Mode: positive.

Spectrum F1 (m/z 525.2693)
147.1191;13 / 187.1099;12 / 227.1393;11 / 253.1970;32 / 255.2132;15 / 267.2134;14 / 271.2090;31 / 272.2089;13 / 277.1956;17 <C21H25+> / 283.2057;46 <C20H27O+> / 295.2058;59 <C21H27O+> / 296.2108;18 / 301.2171;33 <C20H29O2+> / 313.2165;77 <C21H29O2+> / 314.2176;21 / 331.2266;100 <C21H31O3+> / 332.2271;13 / 349.2398;12
-> Ion C27H41O10+, likely [M+H]+ of C27H40O10; structure open. This scan alone may not settle the call. RT = 233 s.
Candidates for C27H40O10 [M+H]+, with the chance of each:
CC12CC(=O)C3C(CCC4CC(O)CCC43C)C1CCC2C(=O)COC1OC(C(=O)O)C(O)C(O)C1O (0.06)
CC12CC(=O)C3C(CCC4CC(OC5OC(C(=O)O)C(O)C(O)C5O)CCC43C)C1CCC2C(=O)CO (0.06)
CC12CCC(=O)CC1CCC1C2CCC2(C)C1CCC2(O)C(=O)COC1OC(C(=O)O)C(O)C(O)C1O (in silico) (0.03)
other (0.85)

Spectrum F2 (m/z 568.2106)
106.0644;22 <C7H8N+> / 143.0849;14 <C11H11+> / 155.0823;6 / 160.0434;6 / 171.0813;100 / 172.0849;18 / 173.0726;7 / 189.0898;4 <C10H12F3+> / 201.0664;7 / 204.0989;6 <C10H13F3N+> / 206.0301;6 / 213.0705;4 / 259.0792;4 / 333.0918;8 <C18H15F2O4+> / 389.2241;6 / 390.2442;5 / 391.2434;10 / 393.1733;7
-> Tentatively CC(NCCCc1cccc(C(F)(F)F)c1)C1=CC(O)C(OC2OC(C(=O)O)C(O)C(O)C2O)c2ccccc21 or a related isomer (C28H32F3NO8, [M+H]+). This scan alone may not settle the call. RT = 235 s.
Candidates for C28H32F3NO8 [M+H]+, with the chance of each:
CC(NCCCc1cccc(C(F)(F)F)c1)C1=CC(O)C(OC2OC(C(=O)O)C(O)C(O)C2O)c2ccccc21 (0.57)
other (0.43)

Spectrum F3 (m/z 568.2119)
99.0923;5 / 106.0666;18 <C4H9FNO+> / 143.0868;11 <C8H12FO+> / 160.0423;9 <C3H8F2NO4+> / 171.0805;100 <C12H11O+> / 172.0850;9 / 178.0836;14 <C8H11F3N+> / 192.1104;5 / 201.0659;7 / 201.1249;6 / 210.1114;5 / 222.0860;5 / 241.0645;5 / 255.1112;4 / 283.1395;7 <C11H23O8+> / 333.0925;10 / 393.1849;17 / 565.2866;5
-> Tentatively CC(NCCCc1cccc(C(F)(F)F)c1)C1=CC(O)C(OC2OC(C(=O)O)C(O)C(O)C2O)c2ccccc21 or a related isomer (C28H32F3NO8, [M+H]+). Class: Organooxygen compounds. This scan alone may not settle the call. RT = 236 s.
Candidates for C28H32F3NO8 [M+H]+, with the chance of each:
CC(NCCCc1cccc(C(F)(F)F)c1)C1=CC(O)C(OC2OC(C(=O)O)C(O)C(O)C2O)c2ccccc21 (0.68)
other (0.32)

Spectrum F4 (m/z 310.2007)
85.0290;100 <C4H5O2+> / 86.0312;9 / 93.0707;13 <C7H9+> / 95.0861;11 <C7H11+> / 105.0712;16 / 107.0497;7 <C7H7O+> / 108.0467;11 / 121.0997;7 / 129.0760;10 / 144.1014;23 <C7H14NO2+> / 147.0837;9 / 149.0955;6 <C10H13O+> / 156.0124;17 / 156.0771;42 / 157.0441;9 / 157.0775;8 / 165.0880;6 / 173.0619;8
-> The ion is C17H28NO4+. This scan alone may not settle the call. RT = 238 s

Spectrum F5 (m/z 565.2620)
106.0648;11 / 128.0624;33 <C10H8+•> / 143.0858;100 <C11H11+> / 159.0420;14 <C8H8NaO2+> / 171.0803;100 <C12H11O+> / 184.0952;15 / 199.0235;16 <C8H7O6+> / 202.0792;9 / 204.0998;86 / 205.0997;9 / 387.2152;28 / 388.2225;12 / 389.2246;42 / 390.2345;15 / 392.1800;15 <C19H29NaO7+•> / 393.1868;8 <C19H30NaO7+> / 563.2644;8 / 565.2567;9 <C27H42NaO11+ (precursor)>
-> Tentative composition C27H42NaO11+. This scan alone may not settle the call. RT = 240 s

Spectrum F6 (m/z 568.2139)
99.0912;7 / 106.0669;8 <C4H9FNO+> / 115.0891;4 / 128.0618;20 <C10H8+•> / 141.0544;5 <C7H9O3+> / 143.0853;100 <C11H11+> / 144.0897;9 / 159.0451;9 / 160.0434;8 / 171.0508;5 <C4H11O7+> / 171.0815;86 / 172.0814;17 / 184.0929;11 <C10H12F2N+> / 204.0973;54 / 205.1000;12 / 389.2284;8 / 390.2264;4 / 392.1811;11
-> Likely CC(NCCCc1cccc(C(F)(F)F)c1)C1=CC(O)C(OC2OC(C(=O)O)C(O)C(O)C2O)c2ccccc21 or a close isomer (C28H32F3NO8, [M+H]+). Class: Organooxygen compounds. RT = 241 s.
Candidates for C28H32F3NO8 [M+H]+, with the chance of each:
CC(NCCCc1cccc(C(F)(F)F)c1)C1=CC(O)C(OC2OC(C(=O)O)C(O)C(O)C2O)c2ccccc21 (0.75)
other (0.25)

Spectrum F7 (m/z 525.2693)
141.0182;10 <C6H5O4+> / 227.1801;9 <C17H23+> / 253.1958;28 <C19H25+> / 254.2002;9 / 267.2105;14 <C20H27+> / 271.2065;14 <C19H27O+> / 277.1944;11 <C21H25+> / 283.2055;32 <C20H27O+> / 285.2185;10 / 295.2069;62 <C21H27O+> / 296.2098;13 / 301.2165;100 <C20H29O2+> / 302.2193;24 / 313.2153;59 <C21H29O2+> / 314.2190;16 / 319.2283;31 <C20H31O3+> / 331.2265;46 <C21H31O3+> / 332.2295;9
-> Ion C27H41O10+, likely [M+H]+ of C27H40O10; structure open. Class: Steroids and steroid derivatives. RT = 242 s.
Candidates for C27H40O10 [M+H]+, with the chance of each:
CC12CC(=O)C3C(CCC4CC(O)CCC43C)C1CCC2C(=O)COC1OC(C(=O)O)C(O)C(O)C1O (0.08)
CC12CC(=O)C3C(CCC4CC(OC5OC(C(=O)O)C(O)C(O)C5O)CCC43C)C1CCC2C(=O)CO (0.07)
CC12CCC(=O)CC1CCC1C2CCC2(C)C1CCC2(O)C(=O)COC1OC(C(=O)O)C(O)C(O)C1O (in silico) (0.03)
other (0.82)

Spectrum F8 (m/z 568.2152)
128.0626;13 / 141.0196;2 / 141.0515;5 / 143.0854;100 <C11H11+> / 144.0890;12 / 159.0420;9 <C8H6F3+> / 171.0810;61 / 172.0840;9 / 184.0939;20 / 185.0951;2 / 187.0754;11 / 202.0830;4 / 204.0999;72 <C10H13F3N+> / 205.1028;9 / 374.1733;7 / 389.2295;3 / 392.1820;22 / 393.1837;5
-> Likely CC(NCCCc1cccc(C(F)(F)F)c1)C1=CC(O)C(OC2OC(C(=O)O)C(O)C(O)C2O)c2ccccc21 or a close isomer (C28H32F3NO8, [M+H]+). Class: Organooxygen compounds. RT = 244 s.
Candidates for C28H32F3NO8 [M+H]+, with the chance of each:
CC(NCCCc1cccc(C(F)(F)F)c1)C1=CC(O)C(OC2OC(C(=O)O)C(O)C(O)C2O)c2ccccc21 (0.76)
other (0.24)

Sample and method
Organism: Homo sapiens
Mass spectrometer: maXis
Material: plasma
Title: S aureus infection biomarkers
